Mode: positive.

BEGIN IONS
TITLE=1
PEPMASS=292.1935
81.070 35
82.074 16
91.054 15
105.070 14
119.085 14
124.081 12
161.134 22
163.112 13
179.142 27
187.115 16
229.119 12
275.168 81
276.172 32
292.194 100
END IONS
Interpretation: Precursor loses NH3 to 275.168. Small ions: 91.054 C7H7+, 81.070 C6H9+. No formula scored well. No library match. Retention time: 4.6 min.

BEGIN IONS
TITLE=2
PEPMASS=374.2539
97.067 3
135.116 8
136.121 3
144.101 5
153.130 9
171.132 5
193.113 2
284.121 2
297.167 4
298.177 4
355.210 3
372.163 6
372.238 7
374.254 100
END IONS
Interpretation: Best ion formula, uncertain: C19H36NO6+. A better scan would help confirm this. Retention time: 4.7 min.

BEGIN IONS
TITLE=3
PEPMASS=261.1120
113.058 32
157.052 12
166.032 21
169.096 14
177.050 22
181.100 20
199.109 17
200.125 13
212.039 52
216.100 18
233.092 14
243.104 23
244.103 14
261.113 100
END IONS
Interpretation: Best ion formula, uncertain: C15H17O4+. Some main peaks are unassigned, so the spectrum may be mixed. Retention time: 4.7 min.

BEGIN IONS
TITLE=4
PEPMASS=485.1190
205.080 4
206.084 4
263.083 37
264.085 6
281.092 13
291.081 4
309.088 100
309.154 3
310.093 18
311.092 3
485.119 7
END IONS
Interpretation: Ion C23H21N2O10+, likely [M+H]+ of C23H20N2O10; structure open. (p = 0.73). Retention time: 4.7 min.
Peaks: 263.083 C16H11N2O2+; 281.092 C16H13N2O3+; 309.088 C17H13N2O4+; 485.119 precursor
Ranked candidates for C23H20N2O10 [M+H]+: 0.13 O=C(OC1OC(C(=O)O)C(O)C(O)C1O)c1cc2c([nH]c3ccccc32)c(-c2ccc(CO)o2)n1 (in silico); 0.03 O=C(O)c1cc2c3ccccc3n(C3OC(C(=O)O)C(O)C(O)C3O)c2c(-c2ccc(CO)o2)n1 (in silico); 0.84 something else

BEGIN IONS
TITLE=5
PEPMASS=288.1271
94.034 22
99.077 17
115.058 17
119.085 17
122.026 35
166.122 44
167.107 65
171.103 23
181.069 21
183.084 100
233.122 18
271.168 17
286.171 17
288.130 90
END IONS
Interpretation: Candidate ion formulas, none certain: C13H22NO4S+ (62% of fragment height). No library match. Retention time: 4.7 min.

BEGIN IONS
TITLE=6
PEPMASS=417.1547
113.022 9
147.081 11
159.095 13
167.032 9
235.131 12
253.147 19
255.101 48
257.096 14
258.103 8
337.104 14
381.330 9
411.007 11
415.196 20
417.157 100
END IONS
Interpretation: Precursor loses C6H10O5 to 255.101. No formula scored well. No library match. Retention time: 4.7 min.

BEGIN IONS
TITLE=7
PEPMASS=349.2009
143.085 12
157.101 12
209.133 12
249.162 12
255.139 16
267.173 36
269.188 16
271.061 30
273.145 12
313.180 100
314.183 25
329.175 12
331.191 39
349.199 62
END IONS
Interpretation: Ion C20H29O5+, likely [M+H]+ of C20H28O5; structure open. (p = 0.83). Retention time: 4.7 min.
Peaks: 143.085 C11H11+; 157.101 C12H13+; 249.162 C19H21+; 255.139 C17H19O2+; 267.173 C19H23O+; 313.180 C20H25O3+; 331.191 C20H27O4+; 349.199 precursor

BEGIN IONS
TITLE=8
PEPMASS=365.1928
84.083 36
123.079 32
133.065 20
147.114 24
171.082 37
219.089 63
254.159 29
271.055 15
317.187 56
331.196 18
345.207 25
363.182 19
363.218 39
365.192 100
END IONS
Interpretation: Precursor loses CH4S to 317.187. No formula scored well. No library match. Retention time: 4.7 min.

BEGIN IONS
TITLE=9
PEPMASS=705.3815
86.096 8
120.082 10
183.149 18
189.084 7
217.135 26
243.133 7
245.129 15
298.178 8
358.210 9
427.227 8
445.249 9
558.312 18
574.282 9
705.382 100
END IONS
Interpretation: Small ions: 120.082 C8H10N+, 86.096 C5H12N+. No formula scored well. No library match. Retention time: 4.7 min.

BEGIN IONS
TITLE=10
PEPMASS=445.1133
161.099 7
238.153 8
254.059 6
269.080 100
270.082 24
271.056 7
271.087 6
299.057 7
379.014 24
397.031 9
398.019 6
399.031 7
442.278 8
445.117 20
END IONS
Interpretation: Best ion formula, uncertain: C22H21O10+. (p = 0.64). Retention time: 4.7 min.
Peaks: 269.080 C16H13O4+; 299.057 C16H11O6+; 445.117 precursor
Ranked candidates for C22H20O10 [M+H]+: 0.08 Formononetin 7-O-glucuronide, COc1ccc(-c2coc3cc(OC4OC(C(=O)O)C(O)C(O)C4O)ccc3c2=O)cc1; 0.07 COc1cc2c(=O)c(-c3ccccc3)coc2cc1OC1OC(C(=O)O)C(O)C(O)C1O; 0.05 COc1ccc2c(=O)c(-c3ccccc3)coc2c1OC1OC(C(=O)O)C(O)C(O)C1O; 0.80 something else

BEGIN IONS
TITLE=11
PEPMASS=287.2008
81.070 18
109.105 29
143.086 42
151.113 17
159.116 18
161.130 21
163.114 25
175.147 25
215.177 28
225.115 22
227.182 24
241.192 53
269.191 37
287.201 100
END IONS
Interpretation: Ion C19H27O2+, likely [M+H]+ of C19H26O2; structure open. Retention time: 4.8 min.

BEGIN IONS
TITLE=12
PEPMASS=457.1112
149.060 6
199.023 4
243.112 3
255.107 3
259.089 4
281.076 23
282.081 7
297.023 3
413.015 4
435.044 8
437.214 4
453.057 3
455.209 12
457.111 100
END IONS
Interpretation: Best ion formula, uncertain: C21H22NaO10+. Retention time: 4.8 min.

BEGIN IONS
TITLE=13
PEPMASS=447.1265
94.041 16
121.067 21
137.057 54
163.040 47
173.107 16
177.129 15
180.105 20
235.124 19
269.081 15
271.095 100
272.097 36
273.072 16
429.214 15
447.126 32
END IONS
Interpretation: Best ion formula, uncertain: C22H23O10+. A better scan would help confirm this. Some main peaks are unassigned, so the spectrum may be mixed. Retention time: 4.8 min.

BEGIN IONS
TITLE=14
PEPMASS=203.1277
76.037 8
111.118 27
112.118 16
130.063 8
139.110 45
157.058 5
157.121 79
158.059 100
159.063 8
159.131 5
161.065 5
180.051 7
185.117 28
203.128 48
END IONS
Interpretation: Ion formula C10H19O4+; adduct and structure open. A better scan would help confirm this. Retention time: 4.9 min.

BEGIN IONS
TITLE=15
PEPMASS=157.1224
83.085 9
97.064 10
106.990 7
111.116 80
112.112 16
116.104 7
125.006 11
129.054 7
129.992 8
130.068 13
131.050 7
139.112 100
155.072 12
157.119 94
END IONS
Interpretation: Precursor loses H2O to 139.112, CH2O2 to 111.116. Small ions: 112.112 C7H14N+, 111.116 C8H15+, 83.085 C6H11+. No formula scored well. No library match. Retention time: 4.9 min.

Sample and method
Source: Mus musculus
MS platform: Bruker impact HD (Q-TOF)
Preparation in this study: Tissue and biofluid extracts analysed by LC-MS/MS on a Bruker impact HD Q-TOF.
Material: urine
Time: embryonic day 17.5
Treatment: poly(I:C) (maternal immune stimulation)
Project: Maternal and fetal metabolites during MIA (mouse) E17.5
